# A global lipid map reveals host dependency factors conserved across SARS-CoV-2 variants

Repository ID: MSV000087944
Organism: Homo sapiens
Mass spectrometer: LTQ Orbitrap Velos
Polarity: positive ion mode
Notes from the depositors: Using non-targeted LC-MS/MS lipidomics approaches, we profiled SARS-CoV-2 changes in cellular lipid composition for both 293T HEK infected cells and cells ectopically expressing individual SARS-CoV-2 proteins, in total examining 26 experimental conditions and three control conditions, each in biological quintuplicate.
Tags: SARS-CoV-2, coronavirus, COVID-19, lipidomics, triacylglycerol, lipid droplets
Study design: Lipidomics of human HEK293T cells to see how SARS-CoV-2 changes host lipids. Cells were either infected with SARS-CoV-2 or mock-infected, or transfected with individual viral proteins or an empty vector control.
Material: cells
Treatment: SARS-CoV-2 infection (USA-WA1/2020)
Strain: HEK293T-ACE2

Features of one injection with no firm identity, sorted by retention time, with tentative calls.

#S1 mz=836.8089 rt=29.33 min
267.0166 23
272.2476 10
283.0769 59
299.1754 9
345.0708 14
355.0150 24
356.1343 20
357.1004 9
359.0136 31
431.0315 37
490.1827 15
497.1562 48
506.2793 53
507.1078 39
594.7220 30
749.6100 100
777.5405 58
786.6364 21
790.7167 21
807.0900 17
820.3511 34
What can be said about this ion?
Ion formula probably C53H106NO5+. A better scan would help confirm this. Much of the strong signal is not assigned to this ion.

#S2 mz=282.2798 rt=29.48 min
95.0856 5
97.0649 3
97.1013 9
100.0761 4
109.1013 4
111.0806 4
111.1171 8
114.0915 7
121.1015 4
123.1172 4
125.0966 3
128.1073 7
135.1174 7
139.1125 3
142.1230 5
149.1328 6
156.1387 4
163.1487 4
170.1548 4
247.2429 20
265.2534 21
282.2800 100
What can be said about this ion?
Tentatively the lipid FA 18:1 amide (C18H35NO, [M+H]+).
Peak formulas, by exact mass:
- 282.2800: C18H36NO+ (precursor)
- 265.2534: C18H33O+ (loss of NH3)
- 247.2429: C18H31+ (loss of H2O + NH3)
- 170.1548: C10H20NO+ (loss of C8H16)
- 156.1387: C9H18NO+ (loss of C9H18)
- 149.1328: C11H17+ (loss of C7H19NO)
- 142.1230: C8H16NO+ (loss of C10H20)
- 139.1125: C9H15O+ (loss of C9H21N)
- 135.1174: C10H15+ (loss of C8H21NO)
- 128.1073: C7H14NO+ (loss of C11H22)
- 125.0966: C8H13O+ (loss of C10H23N)
- 123.1172: C9H15+ (loss of C9H21NO)
- 121.1015: C9H13+ (loss of C9H23NO)
- 114.0915: C6H12NO+ (loss of C12H24)
- 111.1171: C8H15+ (loss of C10H21NO)
- 111.0806: C7H11O+ (loss of C11H25N)
- 109.1013: C8H13+ (loss of C10H23NO)
- 100.0761: C5H10NO+ (loss of C13H26)
- 97.1013: C7H13+ (loss of C11H23NO)
- 97.0649: C6H9O+ (loss of C12H27N)
- 95.0856: C7H11+ (loss of C11H25NO)

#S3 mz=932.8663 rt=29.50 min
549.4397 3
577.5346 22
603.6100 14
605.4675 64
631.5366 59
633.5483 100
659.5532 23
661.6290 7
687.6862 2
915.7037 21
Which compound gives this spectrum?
C59H114NO6+; most likely C59H110O6 as [M+NH4]+. No structure assigned. Much of the strong signal is not assigned to this ion.

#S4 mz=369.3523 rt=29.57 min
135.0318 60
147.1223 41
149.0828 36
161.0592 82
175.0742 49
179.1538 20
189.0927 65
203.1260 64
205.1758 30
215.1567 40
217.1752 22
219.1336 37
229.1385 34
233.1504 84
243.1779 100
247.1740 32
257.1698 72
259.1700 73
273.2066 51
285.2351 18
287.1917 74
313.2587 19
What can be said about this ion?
The ion is C27H45+. A better scan would help confirm this. Much of the strong signal is not assigned to this ion.

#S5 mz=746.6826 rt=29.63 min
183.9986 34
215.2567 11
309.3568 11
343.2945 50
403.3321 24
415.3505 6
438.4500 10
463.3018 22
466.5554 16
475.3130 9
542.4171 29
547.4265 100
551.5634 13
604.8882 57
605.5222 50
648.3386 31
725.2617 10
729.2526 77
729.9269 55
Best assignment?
Ion formula probably C51H88NO2+. A better scan would help confirm this. Much of the strong signal is not assigned to this ion.

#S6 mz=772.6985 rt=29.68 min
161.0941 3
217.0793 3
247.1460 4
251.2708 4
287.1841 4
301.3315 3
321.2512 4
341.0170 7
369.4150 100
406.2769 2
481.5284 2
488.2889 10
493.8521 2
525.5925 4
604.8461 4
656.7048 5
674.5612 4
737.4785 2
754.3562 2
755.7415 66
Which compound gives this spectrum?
Ion formula probably C53H90NO2+. A better scan would help confirm this. Much of the strong signal is not assigned to this ion.

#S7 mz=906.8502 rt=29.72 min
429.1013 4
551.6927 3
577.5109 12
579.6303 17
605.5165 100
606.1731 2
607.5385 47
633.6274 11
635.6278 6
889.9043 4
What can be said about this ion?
The ion is C57H112NO6+. Much of the strong signal is not assigned to this ion.

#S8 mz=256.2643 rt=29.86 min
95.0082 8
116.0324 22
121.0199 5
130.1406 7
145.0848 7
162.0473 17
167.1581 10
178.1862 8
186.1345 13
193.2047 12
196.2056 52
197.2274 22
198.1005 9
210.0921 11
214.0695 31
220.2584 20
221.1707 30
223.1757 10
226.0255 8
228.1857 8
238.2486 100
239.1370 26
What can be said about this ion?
Ion formula probably C16H34NO+. A better scan would help confirm this. Much of the strong signal is not assigned to this ion.

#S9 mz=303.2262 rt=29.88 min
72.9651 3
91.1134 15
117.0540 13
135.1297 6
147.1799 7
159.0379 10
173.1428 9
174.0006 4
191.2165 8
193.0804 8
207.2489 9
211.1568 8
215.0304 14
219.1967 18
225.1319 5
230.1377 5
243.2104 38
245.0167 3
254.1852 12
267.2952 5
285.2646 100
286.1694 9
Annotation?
Ion formula probably C13H32N2NaO4+. This ion alone may not settle the call. Much of the strong signal is not assigned to this ion.

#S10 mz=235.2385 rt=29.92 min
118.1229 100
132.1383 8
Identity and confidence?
Ion formula probably C12H31N2O2+.
Peak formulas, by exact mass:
- 132.1383: C7H18NO+ (loss of C5H13NO)
- 118.1229: C6H16NO+ (loss of C6H15NO)

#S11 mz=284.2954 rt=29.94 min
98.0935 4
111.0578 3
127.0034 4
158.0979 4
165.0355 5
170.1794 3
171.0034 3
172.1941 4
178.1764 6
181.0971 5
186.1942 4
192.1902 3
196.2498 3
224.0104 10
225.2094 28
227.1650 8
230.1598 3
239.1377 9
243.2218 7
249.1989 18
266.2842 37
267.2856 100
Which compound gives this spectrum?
C18H38NO+; most likely C18H37NO as [M+H]+. No structure assigned. Much of the strong signal is not assigned to this ion.

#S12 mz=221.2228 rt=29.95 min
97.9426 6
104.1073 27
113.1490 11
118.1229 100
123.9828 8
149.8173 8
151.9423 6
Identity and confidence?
Fragments with one fitting formula: 118.1229 C6H16NO+, 104.1073 C5H14NO+. No confident formula. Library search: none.

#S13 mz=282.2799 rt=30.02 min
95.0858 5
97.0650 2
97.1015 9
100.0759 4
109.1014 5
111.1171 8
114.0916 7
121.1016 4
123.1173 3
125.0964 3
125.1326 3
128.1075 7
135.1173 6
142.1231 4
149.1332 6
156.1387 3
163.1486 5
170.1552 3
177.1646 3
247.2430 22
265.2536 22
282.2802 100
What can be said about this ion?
Tentatively the lipid FA 18:1 amide (C18H35NO, [M+H]+).
Peak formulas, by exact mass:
- 282.2802: C18H36NO+ (precursor)
- 265.2536: C18H33O+ (loss of NH3)
- 247.2430: C18H31+ (loss of H2O + NH3)
- 170.1552: C10H20NO+ (loss of C8H16)
- 156.1387: C9H18NO+ (loss of C9H18)
- 149.1332: C11H17+ (loss of C7H19NO)
- 142.1231: C8H16NO+ (loss of C10H20)
- 135.1173: C10H15+ (loss of C8H21NO)
- 128.1075: C7H14NO+ (loss of C11H22)
- 125.1326: C9H17+ (loss of C9H19NO)
- 125.0964: C8H13O+ (loss of C10H23N)
- 123.1173: C9H15+ (loss of C9H21NO)
- 121.1016: C9H13+ (loss of C9H23NO)
- 114.0916: C6H12NO+ (loss of C12H24)
- 111.1171: C8H15+ (loss of C10H21NO)
- 109.1014: C8H13+ (loss of C10H23NO)
- 100.0759: C5H10NO+ (loss of C13H26)
- 97.1015: C7H13+ (loss of C11H23NO)
- 97.0650: C6H9O+ (loss of C12H27N)
- 95.0858: C7H11+ (loss of C11H25NO)

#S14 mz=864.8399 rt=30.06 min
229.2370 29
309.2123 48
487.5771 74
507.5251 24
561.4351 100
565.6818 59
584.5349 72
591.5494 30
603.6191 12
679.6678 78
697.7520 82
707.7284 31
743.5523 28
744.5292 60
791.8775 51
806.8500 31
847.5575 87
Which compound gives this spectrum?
Ion formula probably C55H110NO5+. A better scan would help confirm this.

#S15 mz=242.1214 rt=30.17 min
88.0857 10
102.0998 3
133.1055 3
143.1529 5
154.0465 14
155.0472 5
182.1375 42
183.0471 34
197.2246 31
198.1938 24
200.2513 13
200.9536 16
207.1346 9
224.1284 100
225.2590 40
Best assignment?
Ion formula probably C12H20NO2S+. A better scan would help confirm this. Much of the strong signal is not assigned to this ion.

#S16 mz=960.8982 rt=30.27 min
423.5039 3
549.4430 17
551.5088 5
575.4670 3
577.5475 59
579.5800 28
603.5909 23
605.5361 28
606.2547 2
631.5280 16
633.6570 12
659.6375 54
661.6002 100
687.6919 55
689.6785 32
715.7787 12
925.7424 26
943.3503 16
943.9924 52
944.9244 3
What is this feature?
Ion formula probably C61H118NO6+.

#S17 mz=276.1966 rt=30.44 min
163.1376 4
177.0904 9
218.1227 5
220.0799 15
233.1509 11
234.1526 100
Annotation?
The ion is C17H26NO2+. A better scan would help confirm this. Much of the strong signal is not assigned to this ion.

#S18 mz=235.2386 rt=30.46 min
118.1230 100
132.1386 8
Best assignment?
Ion formula probably C12H31N2O2+.
Peak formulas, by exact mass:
- 132.1386: C7H18NO+ (loss of C5H13NO)
- 118.1230: C6H16NO+ (loss of C6H15NO)

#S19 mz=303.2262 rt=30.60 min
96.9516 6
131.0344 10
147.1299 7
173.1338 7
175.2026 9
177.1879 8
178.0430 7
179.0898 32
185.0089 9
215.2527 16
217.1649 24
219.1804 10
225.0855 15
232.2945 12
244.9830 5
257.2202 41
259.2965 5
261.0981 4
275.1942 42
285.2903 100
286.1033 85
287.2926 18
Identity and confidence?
Ion formula probably C13H32N2NaO4+. This ion alone may not settle the call. Much of the strong signal is not assigned to this ion.

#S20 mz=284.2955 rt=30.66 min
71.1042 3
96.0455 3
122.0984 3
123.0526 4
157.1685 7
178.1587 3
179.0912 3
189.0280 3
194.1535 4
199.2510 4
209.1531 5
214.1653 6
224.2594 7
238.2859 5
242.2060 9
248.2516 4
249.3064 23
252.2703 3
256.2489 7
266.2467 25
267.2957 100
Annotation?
Ion formula probably C18H38NO+. Much of the strong signal is not assigned to this ion.

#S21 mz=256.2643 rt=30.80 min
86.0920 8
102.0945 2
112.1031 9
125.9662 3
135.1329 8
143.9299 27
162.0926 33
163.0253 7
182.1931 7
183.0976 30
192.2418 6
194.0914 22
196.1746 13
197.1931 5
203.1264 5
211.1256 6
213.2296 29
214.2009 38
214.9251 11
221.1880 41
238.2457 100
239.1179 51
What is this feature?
Ion formula probably C16H34NO+. A better scan would help confirm this. Much of the strong signal is not assigned to this ion.

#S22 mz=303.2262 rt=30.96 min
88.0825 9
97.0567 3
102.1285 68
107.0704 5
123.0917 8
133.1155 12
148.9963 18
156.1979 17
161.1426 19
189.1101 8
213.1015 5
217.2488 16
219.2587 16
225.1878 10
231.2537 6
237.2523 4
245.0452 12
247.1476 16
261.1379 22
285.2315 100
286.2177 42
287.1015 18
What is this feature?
Ion formula probably C13H32N2NaO4+. This ion alone may not settle the call. Much of the strong signal is not assigned to this ion.
